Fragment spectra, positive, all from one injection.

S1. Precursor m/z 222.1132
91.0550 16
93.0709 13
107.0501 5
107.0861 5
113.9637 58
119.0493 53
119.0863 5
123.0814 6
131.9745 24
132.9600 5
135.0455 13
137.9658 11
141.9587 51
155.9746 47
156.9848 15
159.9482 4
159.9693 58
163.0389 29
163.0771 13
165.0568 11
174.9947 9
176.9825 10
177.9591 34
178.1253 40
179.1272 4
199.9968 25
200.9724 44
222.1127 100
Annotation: Best ion formula, uncertain: C12H16NO3+. A better scan would help confirm this. Much of the strong signal is not assigned to this ion. RT = 4.0 min

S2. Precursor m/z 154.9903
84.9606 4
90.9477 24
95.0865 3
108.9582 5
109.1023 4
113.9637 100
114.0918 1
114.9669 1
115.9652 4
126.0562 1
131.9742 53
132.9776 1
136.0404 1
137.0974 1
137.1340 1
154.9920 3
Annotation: Reads as inorganic or metal-containing ion. RT = 3.8 min

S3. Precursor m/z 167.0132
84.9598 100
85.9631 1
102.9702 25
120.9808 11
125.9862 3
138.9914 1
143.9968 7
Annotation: Reads as inorganic or metal-containing ion. RT = 3.9 min

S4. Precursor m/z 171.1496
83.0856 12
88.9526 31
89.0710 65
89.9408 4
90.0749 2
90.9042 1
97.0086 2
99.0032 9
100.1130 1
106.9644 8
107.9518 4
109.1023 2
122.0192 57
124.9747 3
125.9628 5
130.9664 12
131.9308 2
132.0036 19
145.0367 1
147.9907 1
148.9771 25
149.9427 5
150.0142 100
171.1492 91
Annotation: Best ion formula, uncertain: C9H19N2O+. The call may need more than this one scan. Much of the strong signal is not assigned to this ion. RT = 4.0 min

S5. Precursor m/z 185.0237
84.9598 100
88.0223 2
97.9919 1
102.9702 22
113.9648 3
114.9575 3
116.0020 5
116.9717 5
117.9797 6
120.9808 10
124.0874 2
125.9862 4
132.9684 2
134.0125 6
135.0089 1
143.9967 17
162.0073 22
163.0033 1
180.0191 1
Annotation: Reads as calcium adduct ion (CaC5H9N2O3+). RT = 3.9 min

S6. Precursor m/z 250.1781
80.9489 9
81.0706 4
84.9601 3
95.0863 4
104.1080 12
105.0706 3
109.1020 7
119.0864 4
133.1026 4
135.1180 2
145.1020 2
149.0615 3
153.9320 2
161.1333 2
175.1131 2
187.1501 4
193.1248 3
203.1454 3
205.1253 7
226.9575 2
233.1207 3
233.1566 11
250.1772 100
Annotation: Ion formula C13H25NNaO2+; adduct and structure open. This ion alone may not settle the call. RT = 4.1 min

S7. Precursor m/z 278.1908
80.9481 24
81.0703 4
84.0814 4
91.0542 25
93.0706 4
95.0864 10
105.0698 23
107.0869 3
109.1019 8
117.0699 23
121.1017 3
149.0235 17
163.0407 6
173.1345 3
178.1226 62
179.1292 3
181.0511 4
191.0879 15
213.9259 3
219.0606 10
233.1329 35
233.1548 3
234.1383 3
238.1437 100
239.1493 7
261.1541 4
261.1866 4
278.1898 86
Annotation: Ion formula C20H24N+; adduct and structure open. Much of the strong signal is not assigned to this ion. RT = 4.1 min

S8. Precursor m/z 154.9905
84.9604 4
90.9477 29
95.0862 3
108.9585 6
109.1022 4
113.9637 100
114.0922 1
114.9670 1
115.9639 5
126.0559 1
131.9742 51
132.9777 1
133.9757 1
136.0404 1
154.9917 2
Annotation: Reads as inorganic or metal-containing ion. RT = 4.0 min

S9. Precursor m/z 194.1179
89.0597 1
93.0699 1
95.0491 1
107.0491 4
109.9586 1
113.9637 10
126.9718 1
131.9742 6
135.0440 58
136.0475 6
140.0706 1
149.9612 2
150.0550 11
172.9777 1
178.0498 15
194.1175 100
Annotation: C11H16NO2+; most likely C11H15NO2 as [M+H]+. No structure assigned. RT = 4.0 min.
Assigned peaks: 194.1175 C11H16NO2+ precursor | 150.0550 C8H8NO2+ loss of C3H8 | 135.0440 C8H7O2+ loss of C3H9N | 107.0491 C7H7O+ loss of C4H9NO

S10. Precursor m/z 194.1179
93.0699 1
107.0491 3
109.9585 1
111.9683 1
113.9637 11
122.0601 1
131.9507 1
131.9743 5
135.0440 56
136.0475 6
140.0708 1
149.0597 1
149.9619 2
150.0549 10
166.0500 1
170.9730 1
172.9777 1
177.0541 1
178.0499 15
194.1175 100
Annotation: C11H16NO2+; most likely C11H15NO2 as [M+H]+. No structure assigned. RT = 3.9 min.
Assigned peaks: 194.1175 C11H16NO2+ precursor | 150.0549 C8H8NO2+ loss of C3H8 | 135.0440 C8H7O2+ loss of C3H9N | 107.0491 C7H7O+ loss of C4H9NO

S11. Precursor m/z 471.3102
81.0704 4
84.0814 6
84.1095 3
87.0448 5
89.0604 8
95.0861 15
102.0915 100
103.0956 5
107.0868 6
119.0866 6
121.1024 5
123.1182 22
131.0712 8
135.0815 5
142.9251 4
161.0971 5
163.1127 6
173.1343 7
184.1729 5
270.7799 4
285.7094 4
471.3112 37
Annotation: Fragments with one fitting formula: 102.0915 C5H12NO+, 95.0861 C7H11+, 89.0604 C4H9O2+, 87.0448 C4H7O2+, 84.0814 C5H10N+. RT = 3.9 min

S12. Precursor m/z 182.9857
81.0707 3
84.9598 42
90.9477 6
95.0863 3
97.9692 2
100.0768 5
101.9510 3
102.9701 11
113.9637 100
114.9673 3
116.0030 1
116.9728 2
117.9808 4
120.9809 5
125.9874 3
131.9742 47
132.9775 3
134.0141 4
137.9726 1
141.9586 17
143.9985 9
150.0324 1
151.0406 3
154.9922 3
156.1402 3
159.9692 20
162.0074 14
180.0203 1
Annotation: Reads as inorganic or metal-containing ion. RT = 4.1 min

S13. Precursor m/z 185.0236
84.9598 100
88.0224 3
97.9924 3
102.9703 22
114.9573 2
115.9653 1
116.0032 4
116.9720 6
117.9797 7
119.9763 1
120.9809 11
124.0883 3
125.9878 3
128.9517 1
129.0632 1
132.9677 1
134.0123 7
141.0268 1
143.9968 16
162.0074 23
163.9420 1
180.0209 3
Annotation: Reads as calcium adduct ion (CaC5H9N2O3+). RT = 4.0 min

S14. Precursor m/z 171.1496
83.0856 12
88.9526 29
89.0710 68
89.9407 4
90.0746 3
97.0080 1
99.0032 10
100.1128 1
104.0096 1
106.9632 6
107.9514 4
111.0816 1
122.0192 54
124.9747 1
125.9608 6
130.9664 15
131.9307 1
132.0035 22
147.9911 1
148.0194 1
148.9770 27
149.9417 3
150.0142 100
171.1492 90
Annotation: Best ion formula, uncertain: C9H19N2O+. The call may need more than this one scan. Much of the strong signal is not assigned to this ion. RT = 3.9 min

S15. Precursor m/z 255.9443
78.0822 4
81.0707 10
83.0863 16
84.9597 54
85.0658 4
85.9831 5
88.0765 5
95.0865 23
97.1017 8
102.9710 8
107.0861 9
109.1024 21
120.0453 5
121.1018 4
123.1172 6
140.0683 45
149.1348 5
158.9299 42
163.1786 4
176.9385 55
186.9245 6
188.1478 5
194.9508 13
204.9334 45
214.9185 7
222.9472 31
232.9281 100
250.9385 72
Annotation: Reads as inorganic or metal-containing ion. RT = 4.0 min

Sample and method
Organism or sample type: Zea mays with Bacillus subtilis
MS platform: Q-Exactive
Preparation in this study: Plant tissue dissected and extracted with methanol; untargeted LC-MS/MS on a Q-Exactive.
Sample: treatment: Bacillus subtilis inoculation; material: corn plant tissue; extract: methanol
Data set: Corn-Bacillus Interaction V
